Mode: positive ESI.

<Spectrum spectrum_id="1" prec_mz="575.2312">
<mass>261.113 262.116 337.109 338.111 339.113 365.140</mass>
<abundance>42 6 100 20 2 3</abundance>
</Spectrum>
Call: Ion formula probably C31H36NaO9+. Observed at 4.5 min.
Peaks: 337.109 C20H17O5+

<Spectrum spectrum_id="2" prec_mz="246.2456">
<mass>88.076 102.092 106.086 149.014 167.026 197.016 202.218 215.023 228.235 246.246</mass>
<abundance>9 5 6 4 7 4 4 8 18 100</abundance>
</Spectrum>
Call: Mass differences fit H2O to 228.235. Small ions: 106.086 C4H12NO2+, 88.076 C4H10NO+. Observed at 4.6 min.

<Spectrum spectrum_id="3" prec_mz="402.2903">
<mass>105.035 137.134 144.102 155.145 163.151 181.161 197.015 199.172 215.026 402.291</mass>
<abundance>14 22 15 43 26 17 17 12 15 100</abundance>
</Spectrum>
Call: Small ions: 137.134 C10H17+. Observed at 4.6 min.

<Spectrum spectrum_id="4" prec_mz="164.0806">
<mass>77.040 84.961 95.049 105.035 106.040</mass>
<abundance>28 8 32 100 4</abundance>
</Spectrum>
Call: C10H11O2+; most likely C10H10O2 as [M+H]+. No structure assigned. What was isolated is the M+1 isotope of that ion. Observed at 4.6 min.

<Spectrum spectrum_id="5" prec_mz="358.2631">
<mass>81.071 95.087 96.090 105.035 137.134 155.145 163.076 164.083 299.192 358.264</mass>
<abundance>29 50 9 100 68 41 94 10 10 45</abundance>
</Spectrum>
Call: Ion formula probably C19H36NO5+. This scan alone may not settle the call. Observed at 4.7 min.
Peaks: 81.071 C6H9+ | 95.087 C7H11+ | 105.035 C7H5O+ | 137.134 C10H17+ | 155.145 C10H19O+ | 163.076 C10H11O2+

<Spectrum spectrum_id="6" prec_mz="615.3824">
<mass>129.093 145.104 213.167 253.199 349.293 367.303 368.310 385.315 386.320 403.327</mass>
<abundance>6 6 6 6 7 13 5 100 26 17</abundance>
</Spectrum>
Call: Ion formula probably C32H55O11+. This scan alone may not settle the call. Observed at 4.7 min.

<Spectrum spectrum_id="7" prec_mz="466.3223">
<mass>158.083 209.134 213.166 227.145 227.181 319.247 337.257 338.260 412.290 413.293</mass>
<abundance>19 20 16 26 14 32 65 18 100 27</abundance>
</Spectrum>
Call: Likely glycocholic acid, CC(CCC(=O)NCC(=O)O)C1CCC2C3C(O)CC4CC(O)CCC4(C)C3CC(O)C12C (C26H43NO6, [M+H]+). Likely class: Steroids and steroid derivatives. Observed at 4.8 min.
Peaks: 158.083 C7H12NO3+ from *C(C)CCC(=O)NCC(=O)O | 209.134 C16H17+ | 227.145 C16H19O+ | 227.181 C17H23+ | 319.247 C17H35O5+ | 337.257 C17H37O6+
Structure candidates for C26H43NO6 [M+H]+, most likely first: glycocholic acid, CC(CCC(=O)NCC(=O)O)C1CCC2C3C(O)CC4CC(O)CCC4(C)C3CC(O)C12C 0.89 | not listed 0.11

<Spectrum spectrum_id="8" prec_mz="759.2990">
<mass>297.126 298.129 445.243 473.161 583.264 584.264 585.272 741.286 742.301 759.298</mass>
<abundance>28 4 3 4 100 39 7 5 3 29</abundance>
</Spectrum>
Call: Mass differences fit C6H8O6 to 583.264. Tentative formulas, best first: C42H47O13+ (score 0.63, explains 100%); C37H47N2O15+ (score 0.16, explains 100%). The first would be C42H46O13 as [M+H]+. Assuming C42H47O13+: fragment formulas: 741.286 C42H45O12+, 585.272 C32H41O10+, 583.264 C36H39O7+, 297.126 C22H17O+. Observed at 4.8 min.

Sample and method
Organism or sample type: Homo sapiens
Instrument: maXis
Preparation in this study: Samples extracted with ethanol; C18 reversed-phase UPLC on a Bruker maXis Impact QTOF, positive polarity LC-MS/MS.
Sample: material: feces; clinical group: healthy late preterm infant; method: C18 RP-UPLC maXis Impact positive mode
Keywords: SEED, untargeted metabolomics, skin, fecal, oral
